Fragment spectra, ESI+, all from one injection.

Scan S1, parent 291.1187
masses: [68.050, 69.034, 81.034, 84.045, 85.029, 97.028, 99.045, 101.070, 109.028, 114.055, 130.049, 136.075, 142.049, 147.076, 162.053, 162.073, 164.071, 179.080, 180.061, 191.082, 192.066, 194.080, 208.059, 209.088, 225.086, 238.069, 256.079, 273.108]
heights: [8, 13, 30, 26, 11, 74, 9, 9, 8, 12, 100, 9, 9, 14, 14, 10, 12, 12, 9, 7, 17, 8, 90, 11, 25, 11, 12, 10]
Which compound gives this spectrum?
C11H19N2O7+; most likely C11H18N2O7 as [M+H]+. No structure assigned. Class: Carboxylic acids and derivatives. Confidence 0.73. tR 2358 s.
Candidates, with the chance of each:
  Chrysopine, NC(=O)CCC1NCC2(OCC(O)C(O)C2O)OC1=O as [M+H]+ 0.25
  NC(=O)CCC(NCC(=O)C(O)C(O)C(O)CO)C(=O)O as [M+H-H2O]+ 0.21
  other 0.54
Fragment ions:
  m/z 68.050 C4H6N+
  m/z 69.034 C4H5O+
  m/z 81.034 C5H5O+
  m/z 84.045 C4H6NO+
  m/z 85.029 C4H5O2+
  m/z 97.028 C5H5O2+
  m/z 101.070 C4H9N2O+
  m/z 109.028 C6H5O2+
  m/z 114.055 C5H8NO2+
  m/z 130.049 C5H8NO3+
  m/z 136.075 C8H10NO+
  m/z 142.049 C6H8NO3+
  m/z 147.076 C5H11N2O3+
  m/z 164.071 C9H10NO2+
  m/z 191.082 C10H11N2O2+
  m/z 192.066 C10H10NO3+ (CH9NO4 lost)
  m/z 194.080 C10H12NO3+ (CH7NO4 lost)
  m/z 208.059 C10H10NO4+ (CH9NO3 lost)
  m/z 225.086 C10H13N2O4+ (CH6O3 lost)
  m/z 273.108 C11H17N2O6+ (H2O lost)

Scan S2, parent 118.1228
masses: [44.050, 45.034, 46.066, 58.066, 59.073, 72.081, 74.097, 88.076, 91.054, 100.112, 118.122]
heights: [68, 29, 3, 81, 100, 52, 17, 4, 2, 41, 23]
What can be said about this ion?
[M+H]+ of C6H15NO, probably N,N-Diethylethanolamine, CCN(CC)CCO. Class: Organonitrogen compounds. Confidence 0.80. tR 2363 s.
Candidates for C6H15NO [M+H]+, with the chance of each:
  N,N-Diethylethanolamine, CCN(CC)CCO 0.80
  other 0.20
Fragment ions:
  m/z 44.050 C2H6N+ (C4H10O lost)
  m/z 58.066 C3H8N+ (C3H8O lost)
  m/z 72.081 C4H10N+ (C2H6O lost)
  m/z 74.097 C4H12N+ (C2H4O lost)
  m/z 100.112 C6H14N+ (H2O lost)
  m/z 118.122 C6H16NO+ (precursor)

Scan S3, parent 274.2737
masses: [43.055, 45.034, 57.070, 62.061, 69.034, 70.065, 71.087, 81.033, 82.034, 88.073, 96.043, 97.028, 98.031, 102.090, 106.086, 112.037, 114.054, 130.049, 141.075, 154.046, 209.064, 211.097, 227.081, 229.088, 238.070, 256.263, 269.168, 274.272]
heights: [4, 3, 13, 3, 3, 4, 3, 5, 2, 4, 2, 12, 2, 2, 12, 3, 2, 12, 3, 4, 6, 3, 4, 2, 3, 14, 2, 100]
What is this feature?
[M+H]+ of C16H35NO2; a weak lead is Lauryldiethanolamine, CCCCCCCCCCCCN(CCO)CCO or something close to it. tR 2374 s.

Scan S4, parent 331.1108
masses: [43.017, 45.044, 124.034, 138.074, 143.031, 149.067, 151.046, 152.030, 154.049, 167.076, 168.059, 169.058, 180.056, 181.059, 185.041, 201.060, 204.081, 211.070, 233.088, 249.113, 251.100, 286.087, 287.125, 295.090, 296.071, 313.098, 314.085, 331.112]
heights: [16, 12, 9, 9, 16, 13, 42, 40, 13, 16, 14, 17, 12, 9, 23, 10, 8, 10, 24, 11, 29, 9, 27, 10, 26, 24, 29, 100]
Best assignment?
C11H20N2NaO8+; most likely C11H20N2O8 as [M+Na]+. No structure assigned. A better scan would help confirm this. Confidence 0.82. tR 2376 s.
Candidates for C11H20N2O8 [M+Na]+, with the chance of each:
  NC(=O)CCC(NC(C=O)C(O)C(O)C(O)CO)C(=O)O (in silico) 0.11
  NC(=O)CCC(NC1C(O)OC(CO)C(O)C1O)C(=O)O (in silico) 0.04
  NC(=O)CCC(NC1OC(CO)C(O)C(O)C1O)C(=O)O 0.03
  other 0.82
Fragment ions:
  m/z 43.017 C2H3O+
  m/z 143.031 C4H8NaO4+
  m/z 154.049 C7H8NO3+
  m/z 169.058 C5H10N2NaO3+
  m/z 181.059 C6H10N2NaO3+
  m/z 185.041 C3H9N2O7+
  m/z 201.060 C5H13O8+
  m/z 211.070 C7H12N2NaO4+
  m/z 251.100 C10H16N2NaO4+ (CH4O4 lost)
  m/z 314.085 C11H17NNaO8+ (NH3 lost)
  m/z 331.112 C11H20N2NaO8+ (precursor)

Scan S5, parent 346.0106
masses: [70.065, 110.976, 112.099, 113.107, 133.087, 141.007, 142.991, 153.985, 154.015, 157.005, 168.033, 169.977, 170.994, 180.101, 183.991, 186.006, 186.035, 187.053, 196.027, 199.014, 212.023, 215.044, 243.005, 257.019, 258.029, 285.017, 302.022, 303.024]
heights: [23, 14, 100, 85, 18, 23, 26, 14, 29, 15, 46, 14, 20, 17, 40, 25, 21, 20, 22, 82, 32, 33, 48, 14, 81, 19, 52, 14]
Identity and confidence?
Small ions: 113.107 C6H13N2+, 70.065 C4H8N+. Commonly read as 70.065 (proline immonium), though other structures fit. tR 2378 s.

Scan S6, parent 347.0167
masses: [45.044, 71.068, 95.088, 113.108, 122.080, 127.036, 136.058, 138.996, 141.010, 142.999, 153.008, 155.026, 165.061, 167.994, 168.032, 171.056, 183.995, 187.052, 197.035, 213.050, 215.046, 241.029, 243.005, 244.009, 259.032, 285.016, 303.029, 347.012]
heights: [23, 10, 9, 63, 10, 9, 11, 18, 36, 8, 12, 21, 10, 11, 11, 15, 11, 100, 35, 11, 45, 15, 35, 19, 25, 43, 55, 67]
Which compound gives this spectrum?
Small ions: 122.080 C4H12NO3+, 113.108 C6H13N2+. tR 2380 s.

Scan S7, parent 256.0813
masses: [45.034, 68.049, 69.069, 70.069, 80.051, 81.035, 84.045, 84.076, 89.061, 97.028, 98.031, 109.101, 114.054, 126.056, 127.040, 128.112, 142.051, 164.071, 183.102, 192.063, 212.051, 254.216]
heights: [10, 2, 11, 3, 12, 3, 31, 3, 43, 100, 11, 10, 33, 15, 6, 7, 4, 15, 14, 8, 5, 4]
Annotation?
Best ion formula, uncertain: C11H14NO6+. Confidence 0.68. tR 2380 s.
Candidates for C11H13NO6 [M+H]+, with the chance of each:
  Diroximel, COC(=O)C=CC(=O)OCCN1C(=O)CCC1=O 0.09
  CC1(C)OC2OC3CN4C(=O)C(=O)C4OC3C2O1 0.05
  CCc1cc(C2OCC(OC=O)C2OC=O)on1 0.05
  other 0.81
Fragment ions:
  m/z 45.034 C2H5O+
  m/z 69.069 C5H9+
  m/z 84.045 C4H6NO+
  m/z 97.028 C5H5O2+
  m/z 109.101 C8H13+
  m/z 114.054 C5H8NO2+
  m/z 126.056 C6H8NO2+
  m/z 127.040 C6H7O3+
  m/z 164.071 C9H10NO2+ (C2H4O4 lost)

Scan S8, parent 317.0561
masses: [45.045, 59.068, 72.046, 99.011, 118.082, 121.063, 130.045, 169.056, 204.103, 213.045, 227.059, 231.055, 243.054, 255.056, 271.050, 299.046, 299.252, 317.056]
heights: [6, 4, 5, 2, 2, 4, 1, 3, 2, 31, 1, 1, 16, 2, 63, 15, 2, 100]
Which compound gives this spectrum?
Precursor loses H2O to 299.046, CH2O2 to 271.050, C2H2O3 to 243.054. tR 2382 s.

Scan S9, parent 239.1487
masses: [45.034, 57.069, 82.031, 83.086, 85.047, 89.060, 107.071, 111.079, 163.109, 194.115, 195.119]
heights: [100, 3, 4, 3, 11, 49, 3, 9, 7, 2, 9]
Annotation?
Tentatively pentaethylene glycol, OCCOCCOCCOCCOCCO (C10H22O6, [M+H]+). Confidence 0.52. tR 2384 s.
Candidates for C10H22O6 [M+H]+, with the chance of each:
  pentaethylene glycol, OCCOCCOCCOCCOCCO 0.52
  other 0.48
Fragment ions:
  m/z 45.034 C2H5O+
  m/z 89.060 C4H9O2+

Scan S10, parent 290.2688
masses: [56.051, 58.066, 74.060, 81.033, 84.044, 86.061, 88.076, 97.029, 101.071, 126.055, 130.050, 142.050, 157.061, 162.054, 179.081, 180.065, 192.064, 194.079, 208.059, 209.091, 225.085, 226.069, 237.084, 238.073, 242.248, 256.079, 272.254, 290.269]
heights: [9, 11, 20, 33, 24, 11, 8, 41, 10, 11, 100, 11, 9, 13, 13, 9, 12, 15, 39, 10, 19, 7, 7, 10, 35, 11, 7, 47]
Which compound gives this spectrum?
Best ion formula, uncertain: C16H36NO3+. tR 2388 s.

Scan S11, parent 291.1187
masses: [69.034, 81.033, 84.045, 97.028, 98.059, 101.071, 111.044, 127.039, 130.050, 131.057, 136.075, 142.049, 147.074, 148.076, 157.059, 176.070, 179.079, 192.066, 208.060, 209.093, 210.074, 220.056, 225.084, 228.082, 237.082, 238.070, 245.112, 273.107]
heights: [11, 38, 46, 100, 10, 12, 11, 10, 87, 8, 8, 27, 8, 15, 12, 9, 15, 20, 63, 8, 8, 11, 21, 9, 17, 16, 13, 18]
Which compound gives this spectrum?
C11H19N2O7+; most likely C11H18N2O7 as [M+H]+. No structure assigned. Class: Carboxylic acids and derivatives. Confidence 0.73. tR 2391 s.
Candidates, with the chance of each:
  Chrysopine, NC(=O)CCC1NCC2(OCC(O)C(O)C2O)OC1=O as [M+H]+ 0.25
  NC(=O)CCC(NCC(=O)C(O)C(O)C(O)CO)C(=O)O as [M+H-H2O]+ 0.21
  other 0.54
Fragment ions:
  m/z 69.034 C4H5O+
  m/z 81.033 C5H5O+
  m/z 84.045 C4H6NO+
  m/z 97.028 C5H5O2+
  m/z 98.059 C5H8NO+
  m/z 101.071 C4H9N2O+
  m/z 111.044 C6H7O2+
  m/z 127.039 C6H7O3+
  m/z 130.050 C5H8NO3+
  m/z 136.075 C8H10NO+
  m/z 142.049 C6H8NO3+
  m/z 148.076 C9H10NO+
  m/z 176.070 C10H10NO2+
  m/z 192.066 C10H10NO3+ (CH9NO4 lost)
  m/z 208.060 C10H10NO4+ (CH9NO3 lost)
  m/z 209.093 C10H13N2O3+ (CH6O4 lost)
  m/z 238.070 C11H12NO5+ (2 H2O + NH3 lost)
  m/z 245.112 C10H17N2O5+ (CH2O2 lost)
  m/z 273.107 C11H17N2O6+ (H2O lost)

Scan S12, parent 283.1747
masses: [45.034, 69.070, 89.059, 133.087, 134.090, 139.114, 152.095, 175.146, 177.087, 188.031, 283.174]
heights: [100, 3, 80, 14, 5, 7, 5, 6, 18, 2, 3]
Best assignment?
Tentatively Hexaethylene glycol, OCCOCCOCCOCCOCCOCCO (C12H26O7, [M+H]+). Class: Organooxygen compounds. Confidence 0.69. tR 2395 s.
Candidates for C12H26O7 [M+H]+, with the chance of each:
  Hexaethylene glycol, OCCOCCOCCOCCOCCOCCO 0.69
  other 0.31
Fragment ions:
  m/z 45.034 C2H5O+
  m/z 89.059 C4H9O2+
  m/z 283.174 C12H27O7+ (precursor)

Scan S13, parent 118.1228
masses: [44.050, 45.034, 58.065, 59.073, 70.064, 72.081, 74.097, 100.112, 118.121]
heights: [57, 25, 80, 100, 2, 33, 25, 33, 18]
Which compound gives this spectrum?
[M+H]+ of C6H15NO, probably N,N-Diethylethanolamine, CCN(CC)CCO. Class: Organonitrogen compounds. Confidence 0.80. tR 2395 s.
Candidates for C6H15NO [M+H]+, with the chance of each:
  N,N-Diethylethanolamine, CCN(CC)CCO 0.80
  other 0.20
Fragment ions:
  m/z 44.050 C2H6N+ (C4H10O lost)
  m/z 45.034 C2H5O+ (C4H11N lost)
  m/z 58.065 C3H8N+ (C3H8O lost)
  m/z 72.081 C4H10N+ (C2H6O lost)
  m/z 74.097 C4H12N+ (C2H4O lost)
  m/z 100.112 C6H14N+ (H2O lost)
  m/z 118.121 C6H16NO+ (precursor)

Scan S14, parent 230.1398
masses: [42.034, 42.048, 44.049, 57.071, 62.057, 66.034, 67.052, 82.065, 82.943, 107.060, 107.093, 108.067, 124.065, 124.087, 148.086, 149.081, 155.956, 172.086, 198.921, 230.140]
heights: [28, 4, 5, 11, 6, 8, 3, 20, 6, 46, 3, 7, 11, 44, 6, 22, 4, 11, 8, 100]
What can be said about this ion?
Best ion formula, uncertain: C12H16N5+. Class: Diazines. A better scan would help confirm this. Confidence 0.90. tR 2401 s.
Fragment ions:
  m/z 42.034 C2H4N+
  m/z 44.049 C2H6N+
  m/z 57.071 C4H9+
  m/z 66.034 C4H4N+
  m/z 82.065 C5H8N+
  m/z 107.060 C6H7N2+
  m/z 108.067 C6H8N2+•
  m/z 124.087 C6H10N3+
  m/z 148.086 C8H10N3+ (C4H6N2 lost)
  m/z 149.081 C7H9N4+ (C5H7N lost)
  m/z 172.086 C10H10N3+ (C2H6N2 lost)
  m/z 230.140 C12H16N5+ (precursor)

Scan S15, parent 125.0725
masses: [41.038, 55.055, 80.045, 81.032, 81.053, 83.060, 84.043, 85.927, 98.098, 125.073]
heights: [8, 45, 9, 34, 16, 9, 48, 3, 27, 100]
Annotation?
Small ions: 55.055 C4H7+. tR 2406 s.

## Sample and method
Sample origin: Homo sapiens
Instrument: 6545 Q-TOF LC/MS
Study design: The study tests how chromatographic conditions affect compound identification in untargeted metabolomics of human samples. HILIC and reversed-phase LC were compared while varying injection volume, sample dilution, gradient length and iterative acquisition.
Dose: 15 uL injection
Data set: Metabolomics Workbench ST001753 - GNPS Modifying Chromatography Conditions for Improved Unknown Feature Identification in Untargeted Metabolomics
